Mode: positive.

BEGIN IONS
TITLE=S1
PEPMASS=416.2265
202.1094 100 C9H16NO4+
216.1218 50
145.0535 26 C9H7NO+•
123.1212 22
184.0684 9
228.1262 9
331.2119 8 C17H31O6+ (C3H3NO2 lost)
139.0236 8 C3H7O6+
215.1158 7
248.9598 7
224.9281 6
217.1260 6
331.1396 6 C15H23O8+ (C5H11N lost)
288.0607 6
116.0731 5
159.0582 5
242.0644 5
284.1847 5
166.0862 5 C9H12NO2+
367.2615 5
159.1149 5
165.1024 5
201.1210 5
209.1093 5
END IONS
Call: Ion C20H34NO8+, likely [M+H]+ of C20H33NO8; structure open. A better scan would help confirm this. tR 2.9 min.
Chance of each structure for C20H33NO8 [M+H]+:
- 0.16 COC(=O)CCC(=O)OCCN1C(C)(C)CC(OC(=O)CCC(=O)O)CC1(C)C (in silico)
- 0.84 other

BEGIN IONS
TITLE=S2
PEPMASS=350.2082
202.1086 100 C9H16NO4+ (C9H12N2 lost)
216.1270 40 C13H16N2O+•
123.1214 25
145.0567 23
228.1205 16
143.0969 15
245.1540 13 C16H21O2+ (C2H7N3O2 lost)
115.0446 13
159.0698 10
203.1102 8
143.0380 7
162.0757 7 C6H12NO4+ (C12H16N2 lost)
270.9786 7
101.0232 7 C4H5O3+
169.1000 7
125.1318 7
251.0905 7
222.9735 7
249.0989 7
147.0568 6 C8H7N2O+
189.0077 6
146.0577 6
151.0690 6
276.9175 6
230.0477 6
176.0957 6
159.0256 6
181.0750 6
149.0159 5
END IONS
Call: Ion C18H28N3O4+, likely [M+H]+ of C18H27N3O4; structure open. A better scan would help confirm this. tR 3.1 min.

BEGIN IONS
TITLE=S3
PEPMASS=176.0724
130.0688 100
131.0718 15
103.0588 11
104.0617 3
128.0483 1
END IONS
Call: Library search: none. Candidate ion formulas, none certain: C7H14NO2S+ 0.48. Mass differences fit CH2O2 to 130.0688. tR 3.2 min.

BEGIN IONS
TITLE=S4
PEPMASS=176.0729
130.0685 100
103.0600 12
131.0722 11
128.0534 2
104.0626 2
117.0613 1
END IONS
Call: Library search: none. Candidate ion formulas, none certain: C7H14NO2S+ 0.62. Top candidate: [M+H]+ of C7H13NO2S. Mass differences fit CH2O2 to 130.0685. tR 3.3 min.

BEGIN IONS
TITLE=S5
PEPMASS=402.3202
402.3216 100 C22H44NO5+ precursor
325.2372 51 C19H33O4+ (C3H11NO lost)
223.2046 26
205.1978 16 C15H25+ (C7H19NO5 lost)
144.1021 12 C7H14NO2+
149.1348 9
111.1207 6
326.2443 5
125.1002 5
135.1195 4
171.0696 3
133.9762 3
224.2064 3
121.1054 3
97.1050 3
241.2111 3
123.1145 3
129.0828 3
163.1473 2
112.1282 2
139.1156 2
111.0867 2
327.2425 2
206.2012 2
393.9639 2
141.0611 2
287.1235 2
217.0486 2
269.1658 2
324.1781 2
104.0486 2
203.0716 2
115.0794 2
289.9479 2
167.1485 2
179.1918 2
END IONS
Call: Probably CAR 15:0;O, C22H43NO5, as [M+H]+. tR 4.6 min.

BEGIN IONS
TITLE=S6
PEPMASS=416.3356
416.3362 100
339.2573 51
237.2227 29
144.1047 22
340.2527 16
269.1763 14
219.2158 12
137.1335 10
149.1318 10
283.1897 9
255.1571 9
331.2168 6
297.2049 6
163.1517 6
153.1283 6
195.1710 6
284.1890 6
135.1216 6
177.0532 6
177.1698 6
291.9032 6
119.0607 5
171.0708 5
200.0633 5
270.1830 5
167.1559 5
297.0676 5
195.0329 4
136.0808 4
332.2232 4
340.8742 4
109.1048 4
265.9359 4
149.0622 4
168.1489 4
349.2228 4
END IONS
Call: Composition C23H46NO5+; not identified further. tR 4.8 min.

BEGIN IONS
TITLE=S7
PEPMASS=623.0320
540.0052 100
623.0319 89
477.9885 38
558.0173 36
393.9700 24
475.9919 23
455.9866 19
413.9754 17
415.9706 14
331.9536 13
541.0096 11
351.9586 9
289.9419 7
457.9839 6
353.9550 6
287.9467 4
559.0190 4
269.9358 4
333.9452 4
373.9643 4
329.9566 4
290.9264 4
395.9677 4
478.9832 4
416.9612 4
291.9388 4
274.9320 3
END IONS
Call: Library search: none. Candidate ion formulas, none certain: C21H19O22+ 0.09. tR 4.9 min.

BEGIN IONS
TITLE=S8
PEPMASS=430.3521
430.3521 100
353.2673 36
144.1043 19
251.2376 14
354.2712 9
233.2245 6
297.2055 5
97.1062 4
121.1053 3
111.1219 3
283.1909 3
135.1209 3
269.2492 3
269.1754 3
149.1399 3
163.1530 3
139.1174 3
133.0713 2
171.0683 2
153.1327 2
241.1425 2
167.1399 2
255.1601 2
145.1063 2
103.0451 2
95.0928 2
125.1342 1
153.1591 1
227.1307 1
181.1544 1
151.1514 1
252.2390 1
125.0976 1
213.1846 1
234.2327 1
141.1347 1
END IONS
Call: Composition C24H48NO5+; not identified further. A better scan would help confirm this. tR 5.1 min.

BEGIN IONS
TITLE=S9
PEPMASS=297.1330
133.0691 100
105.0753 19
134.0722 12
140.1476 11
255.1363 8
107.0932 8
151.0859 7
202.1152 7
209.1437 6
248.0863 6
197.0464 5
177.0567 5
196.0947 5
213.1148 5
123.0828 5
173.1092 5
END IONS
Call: Composition C15H21O6+; not identified further. A better scan would help confirm this. Some main peaks are unassigned, so the spectrum may be mixed. tR 5.2 min.

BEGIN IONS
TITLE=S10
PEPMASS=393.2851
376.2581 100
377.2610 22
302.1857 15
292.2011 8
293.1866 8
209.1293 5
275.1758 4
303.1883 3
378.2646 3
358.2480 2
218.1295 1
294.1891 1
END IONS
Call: Tentative composition C21H37N4O3+. This ion alone may not settle the call. tR 5.2 min.

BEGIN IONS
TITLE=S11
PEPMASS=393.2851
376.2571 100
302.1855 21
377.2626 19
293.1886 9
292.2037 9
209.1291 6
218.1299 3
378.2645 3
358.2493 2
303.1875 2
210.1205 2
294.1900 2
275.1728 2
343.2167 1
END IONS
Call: Tentative composition C21H37N4O3+. This ion alone may not settle the call. tR 5.2 min.

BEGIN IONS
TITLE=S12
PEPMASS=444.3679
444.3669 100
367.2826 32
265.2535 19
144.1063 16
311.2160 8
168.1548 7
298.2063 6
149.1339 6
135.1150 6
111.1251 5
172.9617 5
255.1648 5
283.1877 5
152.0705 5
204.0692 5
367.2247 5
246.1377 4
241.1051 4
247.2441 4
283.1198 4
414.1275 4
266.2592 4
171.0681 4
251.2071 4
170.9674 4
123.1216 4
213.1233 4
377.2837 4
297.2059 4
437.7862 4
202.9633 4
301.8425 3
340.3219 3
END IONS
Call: Composition C25H50NO5+; not identified further. tR 5.2 min.

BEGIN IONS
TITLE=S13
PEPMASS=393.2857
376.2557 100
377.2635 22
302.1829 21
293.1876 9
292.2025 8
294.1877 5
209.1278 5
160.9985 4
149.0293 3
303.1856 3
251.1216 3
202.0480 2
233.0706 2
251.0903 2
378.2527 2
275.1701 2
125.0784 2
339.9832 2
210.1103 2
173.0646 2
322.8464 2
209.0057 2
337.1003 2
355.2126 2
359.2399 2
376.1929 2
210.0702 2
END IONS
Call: Tentative composition C21H37N4O3+. This ion alone may not settle the call. tR 5.3 min.

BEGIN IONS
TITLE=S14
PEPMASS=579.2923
155.0140 100
337.2643 28
98.9902 24
245.2248 20
109.1044 11
263.2403 11 C18H31O+
243.0286 8
203.1838 8
338.2810 8
263.9645 7
137.1331 7 C10H17+
95.0879 6
561.0438 6
184.0747 6
141.1253 5
189.1619 5
398.1252 5
105.0697 5 C8H9+
201.1614 4
163.0592 4
189.0907 4 C12H13O2+
133.0956 4
241.1743 4
495.1963 4
225.0211 4
207.1539 4
299.0509 4
264.2338 4
END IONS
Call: Tentative composition C27H48O11P+. A better scan would help confirm this. tR 5.6 min.

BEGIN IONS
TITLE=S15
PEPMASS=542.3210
146.9847 100 C4H4O4P+
337.2743 70
483.2487 48 C23H41NaO7P+ (C3H9N lost)
184.0752 21
338.2768 15
484.2502 10
542.3217 7 C26H50NNaO7P+ precursor
359.2559 7 C21H36NaO3+ (C5H14NO4P lost)
164.9944 5
147.9873 4
263.2390 3
109.1053 3
104.1106 3
133.1074 3
245.2247 3
107.0899 2
105.0747 2
339.2832 2
485.2502 2
337.1997 2
175.1492 2
97.0736 2
148.9877 2
163.1512 2
137.1318 2
149.1350 2
338.2257 2
147.1202 1
439.1808 1
216.9861 1
140.0682 1
185.0790 1
121.1105 1
473.1872 1
445.9951 1
240.1016 1
END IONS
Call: Ion C26H50NNaO7P+, likely [M+Na]+ of C26H50NO7P; structure open. Likely class: Glycerophospholipids. tR 5.8 min.

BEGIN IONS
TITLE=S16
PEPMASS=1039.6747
184.0747 100 C5H15NO4P+
542.3256 32
520.3481 24
483.2477 23
146.9851 21 C4H4O4P+
104.1122 14
185.0763 12
521.3400 11
522.2640 10
457.2305 8
337.2757 7 C21H37O3+
359.2452 7
368.2447 7 C20H34NO5+
500.2802 7
523.2529 5
412.9826 5
385.2126 5
567.3483 5
126.0649 5
376.1455 5
597.1832 5
565.2736 5
186.0858 4
453.3141 4
473.2390 4
545.3907 4
542.2213 4
396.0944 4
543.3273 4
217.1305 4
478.2922 4
599.5320 4
280.1783 4
END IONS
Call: Tentative composition C52H101N2O14P2+. A better scan would help confirm this. tR 5.8 min.

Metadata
Species: Trachymyrmex septentrionalis
Acquired on: impact
Study design: Extracts of Trachymyrmex septentrionalis fungus garden and ants (adults, and treated groups) colonized or treated with three Trichoderma strains, compared with PBS control. The design aims to profile metabolites produced by Trichoderma in fungus gardens.
Extract: dichloromethane-methanol 2:1
Material: ant
Treatment: control (PBS)
Data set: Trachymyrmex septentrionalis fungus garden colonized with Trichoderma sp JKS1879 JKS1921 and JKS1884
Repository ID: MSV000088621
